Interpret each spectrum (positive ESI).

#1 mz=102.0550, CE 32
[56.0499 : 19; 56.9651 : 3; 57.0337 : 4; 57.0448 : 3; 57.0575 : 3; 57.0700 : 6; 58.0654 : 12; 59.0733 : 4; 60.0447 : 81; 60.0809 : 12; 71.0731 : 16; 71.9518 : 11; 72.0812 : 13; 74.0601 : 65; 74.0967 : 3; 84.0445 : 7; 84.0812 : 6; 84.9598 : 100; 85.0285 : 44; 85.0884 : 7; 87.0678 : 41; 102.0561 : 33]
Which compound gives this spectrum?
Composition C4H8NO2+; not identified further. May be an in-source fragment. The spectrum may be mixed. Retention 4.9 min.
Assigned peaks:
  56.0499 C3H6N+ (CH2O2 lost)
  58.0654 C3H8N+ (CO2 lost)
  60.0447 C2H6NO+ (C2H2O lost)
  74.0601 C3H8NO+ (CO lost)
  84.0445 C4H6NO+ (H2O lost)
  85.0285 C4H5O2+ (NH3 lost)
  102.0561 precursor

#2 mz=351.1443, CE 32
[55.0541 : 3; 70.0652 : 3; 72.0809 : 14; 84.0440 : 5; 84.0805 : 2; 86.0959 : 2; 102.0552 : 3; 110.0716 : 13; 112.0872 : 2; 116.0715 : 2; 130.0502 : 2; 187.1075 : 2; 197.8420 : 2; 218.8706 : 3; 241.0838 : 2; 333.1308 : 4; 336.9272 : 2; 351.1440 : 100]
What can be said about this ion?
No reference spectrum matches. Ranked ion formulas (unconfirmed): C19H19N4O3+ (score 0.14, explains 70%). By mass alone: 130.0502 C5H8NO3+, 112.0872 C5H10N3+, 110.0716 C5H8N3+, 102.0552 C4H8NO2+, 86.0959 C5H12N+, 84.0805 C5H10N+, 84.0440 C4H6NO+, 72.0809 C4H10N+, 70.0652 C4H8N+, 55.0541 C4H7+. Commonly read as 110.0716 (histidine immonium), 86.0959 (leucine or isoleucine immonium), 84.0440 (glutamate or glutamine fragment), though other structures fit. Retention 5.1 min.

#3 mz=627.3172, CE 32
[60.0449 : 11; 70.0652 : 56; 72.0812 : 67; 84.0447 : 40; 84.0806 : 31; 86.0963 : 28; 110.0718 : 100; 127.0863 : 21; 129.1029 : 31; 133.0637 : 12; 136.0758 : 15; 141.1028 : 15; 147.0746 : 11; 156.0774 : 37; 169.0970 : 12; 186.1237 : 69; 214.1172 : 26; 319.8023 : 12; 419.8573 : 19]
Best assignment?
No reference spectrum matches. Formula: undetermined. By mass alone: 169.0970 C8H13N2O2+, 141.1028 C7H13N2O+, 136.0758 C8H10NO+, 129.1029 C6H13N2O+, 127.0863 C6H11N2O+, 110.0718 C5H8N3+, 86.0963 C5H12N+, 84.0806 C5H10N+, 84.0447 C4H6NO+, 72.0812 C4H10N+, 70.0652 C4H8N+, 60.0449 C2H6NO+. Commonly read as 136.0758 (tyrosine immonium), 110.0718 (histidine immonium), 86.0963 (leucine or isoleucine immonium), though other structures fit. Retention 5.0 min.

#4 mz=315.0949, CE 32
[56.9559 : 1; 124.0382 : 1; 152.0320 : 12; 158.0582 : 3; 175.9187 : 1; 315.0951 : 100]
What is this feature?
Tentative composition C14H16N2NaO5+. Retention 5.0 min.
Assigned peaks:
  152.0320 C5H7NNaO3+
  158.0582 C8H9NNaO+
  315.0951 precursor

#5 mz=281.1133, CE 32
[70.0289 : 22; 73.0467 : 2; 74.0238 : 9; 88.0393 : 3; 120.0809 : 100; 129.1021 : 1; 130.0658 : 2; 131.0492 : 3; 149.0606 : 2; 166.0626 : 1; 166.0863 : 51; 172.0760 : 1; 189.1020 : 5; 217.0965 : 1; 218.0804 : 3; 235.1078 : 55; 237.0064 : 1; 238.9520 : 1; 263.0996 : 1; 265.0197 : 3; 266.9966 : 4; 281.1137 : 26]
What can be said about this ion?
Tentatively beta-aspartyl-phenylalanine, NC(CC(=O)NC(Cc1ccccc1)C(=O)O)C(=O)O (C13H16N2O5, [M+H]+). Retention 5.1 min.
Candidates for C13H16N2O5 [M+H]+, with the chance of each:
  beta-aspartyl-phenylalanine, NC(CC(=O)NC(Cc1ccccc1)C(=O)O)C(=O)O, p=0.62
  Asp-Phe, NC(CC(=O)O)C(=O)NC(Cc1ccccc1)C(=O)O, p=0.05
  other, p=0.33
Assigned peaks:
  70.0289 C3H4NO+
  74.0238 C2H4NO2+
  120.0809 C8H10N+
  166.0863 C9H12NO2+
  189.1020 C11H13N2O+ (C2H4O4 lost)
  235.1078 C12H15N2O3+ (CH2O2 lost)
  281.1137 precursor

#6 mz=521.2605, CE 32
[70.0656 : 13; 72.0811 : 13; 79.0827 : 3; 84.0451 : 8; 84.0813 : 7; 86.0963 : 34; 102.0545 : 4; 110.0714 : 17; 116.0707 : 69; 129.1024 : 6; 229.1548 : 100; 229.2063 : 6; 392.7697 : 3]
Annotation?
Likely formula C25H36N4O8 ([M+H]+, ion C25H37N4O8+). This scan alone may not settle the call. Retention 5.0 min.
Assigned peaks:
  70.0656 C4H8N+
  72.0811 C4H10N+
  84.0451 C4H6NO+
  84.0813 C5H10N+
  86.0963 C5H12N+
  102.0545 C4H8NO2+
  110.0714 C5H8N3+
  116.0707 C5H10NO2+
  129.1024 C6H13N2O+
  229.1548 C11H21N2O3+

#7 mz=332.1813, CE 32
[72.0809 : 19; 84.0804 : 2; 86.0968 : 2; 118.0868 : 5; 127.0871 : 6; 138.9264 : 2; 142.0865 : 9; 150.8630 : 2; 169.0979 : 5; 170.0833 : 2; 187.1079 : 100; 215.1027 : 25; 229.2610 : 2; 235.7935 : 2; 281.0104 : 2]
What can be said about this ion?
Tentatively Asp-Val-Val, CC(C)C(NC(=O)C(NC(=O)C(N)CC(=O)O)C(C)C)C(=O)O or a related isomer (C14H25N3O6, [M+H]+). Likely class: Polypeptides. Retention 4.9 min.
Candidates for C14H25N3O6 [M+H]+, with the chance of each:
  Asp-Val-Val, CC(C)C(NC(=O)C(NC(=O)C(N)CC(=O)O)C(C)C)C(=O)O, p=0.62
  other, p=0.38
Assigned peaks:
  72.0809 C4H10N+
  118.0868 C5H12NO2+
  127.0871 C6H11N2O+
  142.0865 C7H12NO2+
  169.0979 C8H13N2O2+
  187.1079 C8H15N2O3+
  215.1027 C9H15N2O4+

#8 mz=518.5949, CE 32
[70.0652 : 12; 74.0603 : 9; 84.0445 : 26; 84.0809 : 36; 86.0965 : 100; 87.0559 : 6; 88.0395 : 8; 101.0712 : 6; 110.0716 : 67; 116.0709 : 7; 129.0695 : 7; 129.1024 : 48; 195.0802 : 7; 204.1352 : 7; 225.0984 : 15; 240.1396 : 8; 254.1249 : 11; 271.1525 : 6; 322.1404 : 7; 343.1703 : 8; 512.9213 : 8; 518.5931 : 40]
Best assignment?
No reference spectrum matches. Formula: undetermined. By mass alone: 129.1024 C6H13N2O+, 129.0695 C10H9+, 116.0709 C5H10NO2+, 110.0716 C5H8N3+, 101.0712 C4H9N2O+, 88.0395 C3H6NO2+, 87.0559 C3H7N2O+, 86.0965 C5H12N+, 84.0809 C5H10N+, 84.0445 C4H6NO+, 74.0603 C3H8NO+, 70.0652 C4H8N+. Commonly read as 110.0716 (histidine immonium), 86.0965 (leucine or isoleucine immonium), 84.0809 (lysine or pipecolate immonium), though other structures fit. The spectrum may be mixed. Retention 5.2 min.

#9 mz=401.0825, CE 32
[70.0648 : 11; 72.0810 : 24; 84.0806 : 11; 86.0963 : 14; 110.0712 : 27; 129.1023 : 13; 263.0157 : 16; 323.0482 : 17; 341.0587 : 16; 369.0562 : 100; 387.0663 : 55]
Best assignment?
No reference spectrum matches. Formula: undetermined. Neutral losses: CH4O to 369.0562. By mass alone: 129.1023 C6H13N2O+, 110.0712 C5H8N3+, 86.0963 C5H12N+, 84.0806 C5H10N+, 72.0810 C4H10N+, 70.0648 C4H8N+. Commonly read as 110.0712 (histidine immonium), though other structures fit. Retention 5.0 min.

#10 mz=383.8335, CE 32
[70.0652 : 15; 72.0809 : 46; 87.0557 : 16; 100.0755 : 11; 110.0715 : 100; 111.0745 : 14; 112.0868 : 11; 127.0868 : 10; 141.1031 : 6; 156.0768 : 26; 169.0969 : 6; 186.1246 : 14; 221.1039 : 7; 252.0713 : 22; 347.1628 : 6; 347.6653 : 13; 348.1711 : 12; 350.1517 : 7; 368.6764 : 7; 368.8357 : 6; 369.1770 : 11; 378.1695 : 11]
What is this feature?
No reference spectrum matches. Formula: undetermined. By mass alone: 156.0768 C6H10N3O2+, 127.0868 C6H11N2O+, 112.0868 C5H10N3+, 110.0715 C5H8N3+, 100.0755 C5H10NO+, 87.0557 C3H7N2O+, 72.0809 C4H10N+, 70.0652 C4H8N+. Commonly read as 110.0715 (histidine immonium), though other structures fit. Retention 4.9 min.

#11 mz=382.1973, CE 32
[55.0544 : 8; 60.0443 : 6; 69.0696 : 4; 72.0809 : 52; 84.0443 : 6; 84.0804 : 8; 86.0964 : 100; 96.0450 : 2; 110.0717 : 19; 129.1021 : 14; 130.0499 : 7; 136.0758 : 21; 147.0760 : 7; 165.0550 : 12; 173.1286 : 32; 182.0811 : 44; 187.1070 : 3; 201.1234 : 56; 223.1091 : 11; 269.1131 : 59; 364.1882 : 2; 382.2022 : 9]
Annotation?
Tentatively Ile-Ser-Tyr, CCC(C)C(N)C(=O)NC(CO)C(=O)NC(Cc1ccc(O)cc1)C(=O)O or a related isomer (C18H27N3O6, [M+H]+). Likely class: Polypeptides. The spectrum may be mixed. Retention 5.0 min.
Candidates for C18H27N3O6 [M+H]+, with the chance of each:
  Ile-Ser-Tyr, CCC(C)C(N)C(=O)NC(CO)C(=O)NC(Cc1ccc(O)cc1)C(=O)O, p=0.53
  other, p=0.47
Assigned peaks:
  55.0544 C4H7+
  60.0443 C2H6NO+
  69.0696 C5H9+
  72.0809 C4H10N+
  84.0443 C4H6NO+
  84.0804 C5H10N+
  86.0964 C5H12N+
  110.0717 C5H8N3+
  129.1021 C6H13N2O+
  130.0499 C5H8NO3+
  136.0758 C8H10NO+
  147.0760 C5H11N2O3+
  165.0550 C9H9O3+
  173.1286 C8H17N2O2+
  182.0811 C9H12NO3+
  201.1234 C9H17N2O3+
  269.1131 C12H17N2O5+

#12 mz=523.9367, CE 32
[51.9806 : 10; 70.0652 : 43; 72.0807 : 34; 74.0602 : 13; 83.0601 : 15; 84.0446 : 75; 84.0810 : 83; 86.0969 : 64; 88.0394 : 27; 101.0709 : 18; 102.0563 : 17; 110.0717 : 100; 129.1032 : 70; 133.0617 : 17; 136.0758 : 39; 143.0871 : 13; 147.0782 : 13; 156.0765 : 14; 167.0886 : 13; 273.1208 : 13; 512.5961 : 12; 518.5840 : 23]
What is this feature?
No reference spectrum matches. Formula: undetermined. By mass alone: 156.0765 C6H10N3O2+, 136.0758 C8H10NO+, 110.0717 C5H8N3+, 101.0709 C4H9N2O+, 88.0394 C3H6NO2+, 86.0969 C5H12N+, 84.0810 C5H10N+, 84.0446 C4H6NO+, 83.0601 C4H7N2+, 74.0602 C3H8NO+, 72.0807 C4H10N+, 70.0652 C4H8N+. Commonly read as 136.0758 (tyrosine immonium), 110.0717 (histidine immonium), 86.0969 (leucine or isoleucine immonium), though other structures fit. The spectrum may be mixed. Retention 5.2 min.

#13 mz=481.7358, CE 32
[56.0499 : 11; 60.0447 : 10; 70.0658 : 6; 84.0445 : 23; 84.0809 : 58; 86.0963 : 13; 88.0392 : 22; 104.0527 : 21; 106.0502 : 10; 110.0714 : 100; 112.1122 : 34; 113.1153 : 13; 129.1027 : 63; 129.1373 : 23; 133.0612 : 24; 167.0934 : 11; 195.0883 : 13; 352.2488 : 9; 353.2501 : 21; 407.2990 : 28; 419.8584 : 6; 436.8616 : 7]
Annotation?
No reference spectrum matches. Formula: undetermined. By mass alone: 129.1027 C6H13N2O+, 112.1122 C7H14N+, 110.0714 C5H8N3+, 106.0502 C3H8NO3+, 88.0392 C3H6NO2+, 86.0963 C5H12N+, 84.0809 C5H10N+, 84.0445 C4H6NO+, 60.0447 C2H6NO+, 56.0499 C3H6N+. Commonly read as 110.0714 (histidine immonium), 84.0809 (lysine or pipecolate immonium), 84.0445 (glutamate or glutamine fragment), though other structures fit. Retention 4.9 min.

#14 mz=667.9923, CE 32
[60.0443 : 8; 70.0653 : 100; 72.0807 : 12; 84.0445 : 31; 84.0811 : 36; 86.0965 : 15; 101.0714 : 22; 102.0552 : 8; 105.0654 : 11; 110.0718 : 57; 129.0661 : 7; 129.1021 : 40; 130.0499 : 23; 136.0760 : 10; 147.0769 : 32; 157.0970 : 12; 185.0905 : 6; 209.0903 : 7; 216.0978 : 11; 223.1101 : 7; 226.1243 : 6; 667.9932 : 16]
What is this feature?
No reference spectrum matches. Formula: undetermined. By mass alone: 157.0970 C7H13N2O2+, 147.0769 C5H11N2O3+, 136.0760 C8H10NO+, 130.0499 C5H8NO3+, 129.1021 C6H13N2O+, 129.0661 C5H9N2O2+, 110.0718 C5H8N3+, 105.0654 C3H9N2O2+, 102.0552 C4H8NO2+, 101.0714 C4H9N2O+, 86.0965 C5H12N+, 84.0811 C5H10N+, 84.0445 C4H6NO+, 72.0807 C4H10N+, 70.0653 C4H8N+, 60.0443 C2H6NO+. Commonly read as 110.0718 (histidine immonium), 84.0811 (lysine or pipecolate immonium), 84.0445 (glutamate or glutamine fragment), though other structures fit. The spectrum may be mixed. Retention 5.0 min.

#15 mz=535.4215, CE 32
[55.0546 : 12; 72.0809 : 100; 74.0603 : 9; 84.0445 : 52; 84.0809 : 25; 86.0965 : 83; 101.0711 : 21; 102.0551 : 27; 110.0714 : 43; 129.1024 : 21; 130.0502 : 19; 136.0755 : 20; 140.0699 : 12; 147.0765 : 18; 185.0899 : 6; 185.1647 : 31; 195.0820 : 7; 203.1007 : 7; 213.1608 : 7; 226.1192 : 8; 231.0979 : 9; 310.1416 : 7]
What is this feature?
Tentative composition C30H55N4O4+. This scan alone may not settle the call. The spectrum may be mixed. Retention 5.0 min.
Assigned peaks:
  55.0546 C4H7+
  72.0809 C4H10N+
  74.0603 C3H8NO+
  84.0445 C4H6NO+
  84.0809 C5H10N+
  86.0965 C5H12N+
  101.0711 C4H9N2O+
  102.0551 C4H8NO2+
  110.0714 C5H8N3+
  129.1024 C6H13N2O+
  130.0502 C5H8NO3+
  136.0755 C8H10NO+
  140.0699 C7H10NO2+
  147.0765 C5H11N2O3+
  185.1647 C10H21N2O+
  213.1608 C11H21N2O2+
  226.1192 C10H16N3O3+

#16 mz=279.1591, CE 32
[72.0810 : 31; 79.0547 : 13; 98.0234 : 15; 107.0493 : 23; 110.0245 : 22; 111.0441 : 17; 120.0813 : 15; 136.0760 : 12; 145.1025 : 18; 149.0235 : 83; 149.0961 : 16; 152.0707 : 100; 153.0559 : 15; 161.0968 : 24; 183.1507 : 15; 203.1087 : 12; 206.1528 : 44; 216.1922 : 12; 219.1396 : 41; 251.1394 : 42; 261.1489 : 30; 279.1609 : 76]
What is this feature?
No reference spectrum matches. Formula: undetermined. Neutral losses: H2O to 261.1489. By mass alone: 149.0961 C10H13O+, 120.0813 C8H10N+, 111.0441 C6H7O2+, 107.0493 C7H7O+, 79.0547 C6H7+, 72.0810 C4H10N+. Retention 5.1 min.

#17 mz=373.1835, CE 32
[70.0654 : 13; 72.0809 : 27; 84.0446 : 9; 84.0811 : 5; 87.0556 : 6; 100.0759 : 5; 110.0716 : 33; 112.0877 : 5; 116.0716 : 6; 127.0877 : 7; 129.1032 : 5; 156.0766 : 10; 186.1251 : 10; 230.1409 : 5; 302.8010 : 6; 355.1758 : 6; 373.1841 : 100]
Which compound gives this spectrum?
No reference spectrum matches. Ranked ion formulas (unconfirmed): C14H25N6O6+ (score 0.57, explains 69%). Top candidate: [M+H]+ of C14H24N6O6. If C14H25N6O6+: fragments: 230.1409 C12H16N5+, 156.0766 C6H10N3O2+, 129.1032 C6H13N2O+, 116.0716 C5H10NO2+, 112.0877 C5H10N3+, 110.0716 C5H8N3+, 100.0759 C5H10NO+, 87.0556 C3H7N2O+, 84.0811 C5H10N+, 84.0446 C4H6NO+, 72.0809 C4H10N+, 70.0654 C4H8N+. The spectrum may be mixed. Retention 5.1 min.

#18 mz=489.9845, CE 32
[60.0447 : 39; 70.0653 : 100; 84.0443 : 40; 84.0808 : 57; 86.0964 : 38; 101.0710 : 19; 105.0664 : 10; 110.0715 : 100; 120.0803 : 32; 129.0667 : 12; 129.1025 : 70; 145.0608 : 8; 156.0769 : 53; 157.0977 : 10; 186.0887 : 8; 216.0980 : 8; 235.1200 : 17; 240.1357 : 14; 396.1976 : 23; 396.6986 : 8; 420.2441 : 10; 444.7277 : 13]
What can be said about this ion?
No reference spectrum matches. Formula: undetermined. By mass alone: 157.0977 C7H13N2O2+, 156.0769 C6H10N3O2+, 145.0608 C5H9N2O3+, 129.1025 C6H13N2O+, 120.0803 C8H10N+, 110.0715 C5H8N3+, 105.0664 C3H9N2O2+, 101.0710 C4H9N2O+, 86.0964 C5H12N+, 84.0808 C5H10N+, 84.0443 C4H6NO+, 70.0653 C4H8N+, 60.0447 C2H6NO+. Commonly read as 120.0803 (phenylalanine immonium), 110.0715 (histidine immonium), 86.0964 (leucine or isoleucine immonium), though other structures fit. The spectrum may be mixed. Retention 4.9 min.

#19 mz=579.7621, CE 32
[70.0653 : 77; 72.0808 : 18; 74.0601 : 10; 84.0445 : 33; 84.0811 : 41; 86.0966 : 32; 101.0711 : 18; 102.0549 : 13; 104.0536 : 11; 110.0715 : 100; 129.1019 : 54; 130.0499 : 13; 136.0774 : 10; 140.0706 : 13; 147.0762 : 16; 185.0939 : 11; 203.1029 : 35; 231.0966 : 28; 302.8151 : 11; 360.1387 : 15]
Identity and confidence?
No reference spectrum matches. Formula: undetermined. By mass alone: 147.0762 C5H11N2O3+, 140.0706 C7H10NO2+, 130.0499 C5H8NO3+, 110.0715 C5H8N3+, 102.0549 C4H8NO2+, 101.0711 C4H9N2O+, 86.0966 C5H12N+, 84.0811 C5H10N+, 84.0445 C4H6NO+, 74.0601 C3H8NO+, 72.0808 C4H10N+, 70.0653 C4H8N+. Commonly read as 110.0715 (histidine immonium), 86.0966 (leucine or isoleucine immonium), 84.0811 (lysine or pipecolate immonium), though other structures fit. Retention 4.9 min.

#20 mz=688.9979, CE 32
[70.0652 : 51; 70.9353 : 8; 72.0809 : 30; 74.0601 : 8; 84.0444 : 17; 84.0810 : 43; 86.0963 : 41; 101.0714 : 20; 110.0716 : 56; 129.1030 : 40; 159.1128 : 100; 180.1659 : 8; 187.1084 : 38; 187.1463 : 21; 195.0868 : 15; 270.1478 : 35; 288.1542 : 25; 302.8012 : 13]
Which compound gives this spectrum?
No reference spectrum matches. Formula: undetermined. By mass alone: 159.1128 C7H15N2O2+, 110.0716 C5H8N3+, 101.0714 C4H9N2O+, 86.0963 C5H12N+, 84.0810 C5H10N+, 84.0444 C4H6NO+, 74.0601 C3H8NO+, 72.0809 C4H10N+, 70.0652 C4H8N+. Commonly read as 110.0716 (histidine immonium), 86.0963 (leucine or isoleucine immonium), 84.0810 (lysine or pipecolate immonium), though other structures fit. The spectrum may be mixed. Retention 5.0 min.

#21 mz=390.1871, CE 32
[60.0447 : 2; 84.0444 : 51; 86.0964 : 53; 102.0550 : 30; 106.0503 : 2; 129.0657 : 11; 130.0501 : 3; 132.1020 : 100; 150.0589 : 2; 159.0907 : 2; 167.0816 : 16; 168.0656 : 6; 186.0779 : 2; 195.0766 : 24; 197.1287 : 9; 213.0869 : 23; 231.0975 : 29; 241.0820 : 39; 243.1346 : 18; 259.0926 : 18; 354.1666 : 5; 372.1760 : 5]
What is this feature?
Tentatively Glu-Glu-Leu, CC(C)CC(NC(=O)C(CCC(=O)O)NC(=O)C(N)CCC(=O)O)C(=O)O or a related isomer (C16H27N3O8, [M+H]+). Likely class: Polypeptides. Retention 5.0 min.
Candidates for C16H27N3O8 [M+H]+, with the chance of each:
  Glu-Glu-Leu, CC(C)CC(NC(=O)C(CCC(=O)O)NC(=O)C(N)CCC(=O)O)C(=O)O, p=0.34
  Glu-Glu-Ile, CCC(C)C(NC(=O)C(CCC(=O)O)NC(=O)C(N)CCC(=O)O)C(=O)O, p=0.10
  other, p=0.56
Assigned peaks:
  84.0444 C4H6NO+
  86.0964 C5H12N+
  102.0550 C4H8NO2+
  129.0657 C5H9N2O2+
  132.1020 C6H14NO2+
  167.0816 C8H11N2O2+
  168.0656 C8H10NO3+
  195.0766 C9H11N2O3+
  197.1287 C10H17N2O2+
  213.0869 C9H13N2O4+
  231.0975 C9H15N2O5+
  241.0820 C10H13N2O5+
  243.1346 C11H19N2O4+
  259.0926 C10H15N2O6+
  354.1666 C16H24N3O6+ (2 H2O lost)
  372.1760 C16H26N3O7+ (H2O lost)

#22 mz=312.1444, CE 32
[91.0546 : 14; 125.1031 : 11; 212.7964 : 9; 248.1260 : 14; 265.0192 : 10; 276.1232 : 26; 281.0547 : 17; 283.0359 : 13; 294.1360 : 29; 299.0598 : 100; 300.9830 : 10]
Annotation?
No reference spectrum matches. Formula: undetermined. Neutral losses: 2 H2O to 276.1232. By mass alone: 91.0546 C7H7+. Retention 5.0 min.

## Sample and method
Acquired on: Thermo Q Exactive HF-X Orbitrap
Run type: pooled QC
Run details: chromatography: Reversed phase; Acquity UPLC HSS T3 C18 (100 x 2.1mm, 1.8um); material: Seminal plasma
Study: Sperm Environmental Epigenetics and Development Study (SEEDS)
